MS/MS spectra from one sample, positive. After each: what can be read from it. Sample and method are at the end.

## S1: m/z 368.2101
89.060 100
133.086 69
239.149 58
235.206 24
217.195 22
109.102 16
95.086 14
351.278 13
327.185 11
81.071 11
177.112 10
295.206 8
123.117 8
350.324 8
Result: Ranked ion formulas (unconfirmed): C16H34NO6S+ 0.29. Fragments with one fitting formula: 133.086 C6H13O3+, 123.117 C9H15+, 109.102 C8H13+, 95.086 C7H11+, 89.060 C4H9O2+, 81.071 C6H9+. Commonly read as 133.086 (polyethylene glycol unit), 89.060 (polyethylene glycol unit), though other structures fit. RT 9.4 min.

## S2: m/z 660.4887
89.060 100 C4H9O2+
133.086 53 C6H13O3+
85.102 19 C6H13+
177.112 14 C8H17O4+
87.045 10 C4H7O2+
117.091 7 C6H13O2+
660.495 3 C32H70NO12+ (precursor)
229.216 3
83.086 3
131.071 2
221.139 2
141.164 2
643.462 2
273.243 2
Result: [M+NH4]+ of C32H66O12; a weak lead is CCCCCCCCCCOCCOCCOCCOCCOCCOCCOCCOCCOCCOCCOCCO or something close to it. Class: Organooxygen compounds. Confidence 0.60. RT 10.2 min.
Structure candidates for C32H66O12 [M+NH4]+, most likely first: 0.60 CCCCCCCCCCOCCOCCOCCOCCOCCOCCOCCOCCOCCOCCOCCO; 0.40 none of these

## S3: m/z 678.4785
89.060 100 C4H9O2+
133.086 65 C6H13O3+
291.232 31 C19H31O2+
247.206 24 C17H27O+
87.045 23 C4H7O2+
121.065 18 C8H9O+
85.102 18 C6H13+
177.112 15 C8H17O4+
147.081 11 C10H11O+
165.091 10 C10H13O2+
131.070 8 C6H11O3+
149.096 7 C10H13O+
163.112 5 C11H15O+
661.452 5 C35H65O11+ (NH3 lost)
Result: [M+NH4]+ of C35H64O11; a weak lead is CCCCCCCCCc1ccc(OCCOCCOCCOCCOCCOCCOCCOCCOCCOCCO)cc1 or something close to it. Class: Phenol ethers. Confidence 0.52. RT 10.6 min.
Structure candidates for C35H64O11 [M+NH4]+, most likely first: 0.18 CCCCCCCCCc1ccc(OCCOCCOCCOCCOCCOCCOCCOCCOCCOCCO)cc1; 0.14 CCCCCCC(C)(C)c1ccc(OCCOCCOCCOCCOCCOCCOCCOCCOCCOCCO)cc1; 0.06 CC(C)CC(C)CC(C)c1ccc(OCCOCCOCCOCCOCCOCCOCCOCCOCCOCCO)cc1; 0.62 none of these

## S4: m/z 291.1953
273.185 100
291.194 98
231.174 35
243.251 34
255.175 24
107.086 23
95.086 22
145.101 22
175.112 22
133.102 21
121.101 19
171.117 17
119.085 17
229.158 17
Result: Precursor loses H2O to 273.185, 2 H2O to 255.175, C2H4O2 to 231.174. Fragments with one fitting formula: 171.117 C13H15+, 145.101 C11H13+, 133.102 C10H13+, 121.101 C9H13+, 119.085 C9H11+, 107.086 C8H11+, 95.086 C7H11+. RT 8.9 min.

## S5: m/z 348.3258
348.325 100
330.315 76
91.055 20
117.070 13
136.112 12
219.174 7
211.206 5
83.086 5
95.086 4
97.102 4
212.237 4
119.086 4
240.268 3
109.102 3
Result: The ion is C23H42NO+. RT 9.9 min.

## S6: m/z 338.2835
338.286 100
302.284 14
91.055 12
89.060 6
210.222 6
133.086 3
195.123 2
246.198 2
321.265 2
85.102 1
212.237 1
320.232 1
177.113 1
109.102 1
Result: Fragments with one fitting formula: 133.086 C6H13O3+, 91.055 C7H7+, 89.060 C4H9O2+, 85.102 C6H13+. Commonly read as 133.086 (polyethylene glycol unit), 91.055 (benzyl or tropylium), 89.060 (polyethylene glycol unit), though other structures fit. RT 9.9 min.

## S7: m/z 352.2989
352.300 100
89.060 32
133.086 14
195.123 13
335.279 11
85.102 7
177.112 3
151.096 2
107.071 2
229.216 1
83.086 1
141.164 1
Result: Fragments with one fitting formula: 133.086 C6H13O3+, 107.071 C4H11O3+, 89.060 C4H9O2+, 85.102 C6H13+. Commonly read as 133.086 (polyethylene glycol unit), 89.060 (polyethylene glycol unit), though other structures fit. RT 10.3 min.

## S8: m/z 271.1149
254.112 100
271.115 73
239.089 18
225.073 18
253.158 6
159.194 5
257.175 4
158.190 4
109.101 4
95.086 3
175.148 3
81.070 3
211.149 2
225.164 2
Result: Precursor loses CH4O to 239.089, C2H6O to 225.073. RT 10.0 min.

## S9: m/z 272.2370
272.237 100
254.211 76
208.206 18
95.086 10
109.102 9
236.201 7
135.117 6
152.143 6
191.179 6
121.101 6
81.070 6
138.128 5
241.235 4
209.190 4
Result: Fragments with one fitting formula: 152.143 C10H18N+, 138.128 C9H16N+, 135.117 C10H15+, 121.101 C9H13+, 109.102 C8H13+, 95.086 C7H11+, 81.070 C6H9+. RT 8.8 min.

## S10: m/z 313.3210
268.263 100 C17H34NO+ (C2H7N lost)
313.321 50 C19H41N2O+ (precursor)
95.086 4
81.070 3
109.102 2
155.143 2
295.228 2
86.097 2
156.146 2
127.112 1
295.169 1
135.117 1
107.086 1
123.117 1
Result: Likely N-[3-(dimethylamino)propyl]tetradecanamide, CCCCCCCCCCCCCC(=O)NCCCN(C)C or a close isomer (C19H40N2O, [M+H]+). Class: Fatty Acyls. Confidence 0.78. RT 9.7 min.
Structure candidates for C19H40N2O [M+H]+, most likely first: 0.78 N-[3-(dimethylamino)propyl]tetradecanamide, CCCCCCCCCCCCCC(=O)NCCCN(C)C; 0.22 none of these

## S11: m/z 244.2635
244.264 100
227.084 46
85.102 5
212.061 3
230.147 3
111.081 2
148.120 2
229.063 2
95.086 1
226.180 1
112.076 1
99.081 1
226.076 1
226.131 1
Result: Fragments with one fitting formula: 85.102 C6H13+. RT 8.9 min.

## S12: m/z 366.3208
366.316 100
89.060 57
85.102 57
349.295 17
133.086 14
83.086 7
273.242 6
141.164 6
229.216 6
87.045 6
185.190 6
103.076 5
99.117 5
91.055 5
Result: Precursor loses NH3 to 349.295. Fragments with one fitting formula: 141.164 C10H21+, 133.086 C6H13O3+, 103.076 C5H11O2+, 99.117 C7H15+, 91.055 C7H7+, 89.060 C4H9O2+, 87.045 C4H7O2+, 85.102 C6H13+, 83.086 C6H11+. Commonly read as 133.086 (polyethylene glycol unit), 89.060 (polyethylene glycol unit), though other structures fit. RT 10.5 min.

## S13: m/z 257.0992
240.097 100 C16H16S+•
257.099 60 C16H17OS+ (precursor)
225.073 13 C15H13S+ (CH4O lost)
105.034 7 C7H5O+
211.057 4
243.159 4
161.133 2
239.143 2
95.086 2
179.143 2
197.133 2
81.070 2
211.148 1
242.076 1
Result: Ion C16H17OS+, likely [M+H]+ of C16H16OS; structure open. Confidence 0.89. RT 9.6 min.
Structure candidates for C16H16OS [M+H]+, most likely first: 0.04 3-ethyl-8-methyl-6H-benzo[c]thiochromene 5-oxide, CCc1ccc2c(c1)S(=O)Cc1cc(C)ccc1-2; 0.03 2,9,9-trimethylthioxanthene 10-oxide, Cc1ccc2c(c1)C(C)(C)c1ccccc1S2=O; 0.03 CCc1ccc2c(c1)S(=O)c1cc(CC)ccc1-2 (in silico); 0.90 none of these

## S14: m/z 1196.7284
215.102 100 C9H15N2O4+
362.171 85 C16H22N6O4+•
86.097 61 C5H12N+
199.144 50 C10H19N2O2+
197.092 47 C9H13N2O3+
261.160 36 C15H21N2O2+
199.180 35
86.061 35 C4H8NO+
233.164 35 C12H19N5+•
120.081 32 C8H10N+
100.112 30 C6H14N+
227.175 28
300.192 27 C14H26N3O4+
182.118 18 C10H16NO2+
Result: [M+H]+ of C60H97N11O14; a weak lead is Laxaphycin A, CC=C1NC(=O)C(CCO)NC(=O)CC(CCCCC)NC(=O)CNC(=O)C(CC(C)C)NC(=O)C(C(C)CC)NC(=O)C(C(C)CC)NC(=O)C(CC(C)C)NC(=O)C(Cc2ccccc2)NC(=O)C(CCO)NC(=O)C2CC(O)CN2C1=O or something close to it. Confidence 0.52. RT 9.6 min.
Structure candidates for C60H97N11O14 [M+H]+, most likely first: 0.26 Laxaphycin A, CC=C1NC(=O)C(CCO)NC(=O)CC(CCCCC)NC(=O)CNC(=O)C(CC(C)C)NC(=O)C(C(C)CC)NC(=O)C(C(C)CC)NC(=O)C(CC(C)C)NC(=O)C(Cc2ccccc2)NC(=O)C(CCO)NC(=O)C2CC(O)CN2C1=O; 0.74 none of these

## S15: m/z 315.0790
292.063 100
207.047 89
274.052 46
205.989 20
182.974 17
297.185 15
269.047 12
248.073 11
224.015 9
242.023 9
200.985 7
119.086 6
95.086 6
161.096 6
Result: Fragments with one fitting formula: 119.086 C9H11+, 95.086 C7H11+. RT 8.9 min.

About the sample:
Source given for the study: environmental samples
Mass spectrometer: Q Exactive
Preparation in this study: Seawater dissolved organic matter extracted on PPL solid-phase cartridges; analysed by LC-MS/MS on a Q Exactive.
Sample metadata: setting: coastal survey (MBHUI); material: seawater dissolved organic matter (PPL extract); extract: PPL solid phase extraction
Data set: Hawaii SMART and MBHUI coastal survey by LC-MS/MS
Tags: DOM, Hawaii, Non-targeted LC-MS/MS
